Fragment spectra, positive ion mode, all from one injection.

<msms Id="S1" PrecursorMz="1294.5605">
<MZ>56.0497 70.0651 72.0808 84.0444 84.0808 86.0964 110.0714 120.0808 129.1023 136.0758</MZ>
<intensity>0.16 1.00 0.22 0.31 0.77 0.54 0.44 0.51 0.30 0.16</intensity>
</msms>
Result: Low-mass fragments fit 136.0758 C8H10NO+, 129.1023 C6H13N2O+, 120.0808 C8H10N+, 110.0714 C5H8N3+, 86.0964 C5H12N+, 84.0808 C5H10N+, 84.0444 C4H6NO+, 72.0808 C4H10N+, 70.0651 C4H8N+, 56.0497 C3H6N+. Observed at 288 s.

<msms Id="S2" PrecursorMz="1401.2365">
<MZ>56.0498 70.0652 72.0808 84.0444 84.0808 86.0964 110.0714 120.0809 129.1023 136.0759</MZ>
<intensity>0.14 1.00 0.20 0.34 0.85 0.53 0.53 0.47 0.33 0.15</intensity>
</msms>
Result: Low-mass fragments fit 136.0759 C8H10NO+, 129.1023 C6H13N2O+, 120.0809 C8H10N+, 110.0714 C5H8N3+, 86.0964 C5H12N+, 84.0808 C5H10N+, 84.0444 C4H6NO+, 72.0808 C4H10N+, 70.0652 C4H8N+, 56.0498 C3H6N+. Observed at 288 s.

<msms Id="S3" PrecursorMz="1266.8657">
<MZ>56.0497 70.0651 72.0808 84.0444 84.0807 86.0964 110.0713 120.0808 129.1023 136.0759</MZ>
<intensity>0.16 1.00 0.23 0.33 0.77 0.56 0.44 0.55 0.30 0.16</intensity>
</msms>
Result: Low-mass fragments fit 136.0759 C8H10NO+, 129.1023 C6H13N2O+, 120.0808 C8H10N+, 110.0713 C5H8N3+, 86.0964 C5H12N+, 84.0807 C5H10N+, 84.0444 C4H6NO+, 72.0808 C4H10N+, 70.0651 C4H8N+, 56.0497 C3H6N+. Observed at 288 s.

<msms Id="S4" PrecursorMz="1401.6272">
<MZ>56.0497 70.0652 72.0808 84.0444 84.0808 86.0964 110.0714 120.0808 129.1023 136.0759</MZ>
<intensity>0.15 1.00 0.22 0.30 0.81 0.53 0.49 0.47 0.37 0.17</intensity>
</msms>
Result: Low-mass fragments fit 136.0759 C8H10NO+, 129.1023 C6H13N2O+, 120.0808 C8H10N+, 110.0714 C5H8N3+, 86.0964 C5H12N+, 84.0808 C5H10N+, 84.0444 C4H6NO+, 72.0808 C4H10N+, 70.0652 C4H8N+, 56.0497 C3H6N+. Observed at 289 s.

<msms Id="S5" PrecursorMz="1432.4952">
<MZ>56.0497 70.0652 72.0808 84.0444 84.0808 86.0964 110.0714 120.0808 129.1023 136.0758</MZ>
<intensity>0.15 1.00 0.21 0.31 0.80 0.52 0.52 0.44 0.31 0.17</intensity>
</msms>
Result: Low-mass fragments fit 136.0758 C8H10NO+, 129.1023 C6H13N2O+, 120.0808 C8H10N+, 110.0714 C5H8N3+, 86.0964 C5H12N+, 84.0808 C5H10N+, 84.0444 C4H6NO+, 72.0808 C4H10N+, 70.0652 C4H8N+, 56.0497 C3H6N+. Observed at 289 s.

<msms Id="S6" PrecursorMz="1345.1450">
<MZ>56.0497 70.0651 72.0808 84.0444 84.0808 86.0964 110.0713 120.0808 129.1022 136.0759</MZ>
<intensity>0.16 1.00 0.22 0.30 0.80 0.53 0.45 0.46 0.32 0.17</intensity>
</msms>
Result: Low-mass fragments fit 136.0759 C8H10NO+, 129.1022 C6H13N2O+, 120.0808 C8H10N+, 110.0713 C5H8N3+, 86.0964 C5H12N+, 84.0808 C5H10N+, 84.0444 C4H6NO+, 72.0808 C4H10N+, 70.0651 C4H8N+, 56.0497 C3H6N+. Observed at 289 s.

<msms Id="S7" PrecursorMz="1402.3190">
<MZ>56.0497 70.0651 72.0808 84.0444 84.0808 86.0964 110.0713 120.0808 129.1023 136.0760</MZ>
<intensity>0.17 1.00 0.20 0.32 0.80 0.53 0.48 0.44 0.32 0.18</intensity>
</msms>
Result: Low-mass fragments fit 136.0760 C8H10NO+, 129.1023 C6H13N2O+, 120.0808 C8H10N+, 110.0713 C5H8N3+, 86.0964 C5H12N+, 84.0808 C5H10N+, 84.0444 C4H6NO+, 72.0808 C4H10N+, 70.0651 C4H8N+, 56.0497 C3H6N+. Observed at 289 s.

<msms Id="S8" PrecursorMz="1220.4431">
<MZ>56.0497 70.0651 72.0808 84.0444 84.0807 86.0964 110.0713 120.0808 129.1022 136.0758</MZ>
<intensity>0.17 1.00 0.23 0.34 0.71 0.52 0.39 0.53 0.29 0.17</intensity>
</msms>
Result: Low-mass fragments fit 136.0758 C8H10NO+, 129.1022 C6H13N2O+, 120.0808 C8H10N+, 110.0713 C5H8N3+, 86.0964 C5H12N+, 84.0807 C5H10N+, 84.0444 C4H6NO+, 72.0808 C4H10N+, 70.0651 C4H8N+, 56.0497 C3H6N+. Observed at 290 s.

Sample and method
Sample origin: Mus musculus
Mass spectrometer: Q Exactive
Preparation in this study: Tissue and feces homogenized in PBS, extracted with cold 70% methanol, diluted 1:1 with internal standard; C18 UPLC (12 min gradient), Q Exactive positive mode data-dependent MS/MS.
Material: blood serum
Extract: 70% methanol
Project: BAAT knockout mouse metabolome
Keywords: Mouse, bile acid, BAAT
Accession: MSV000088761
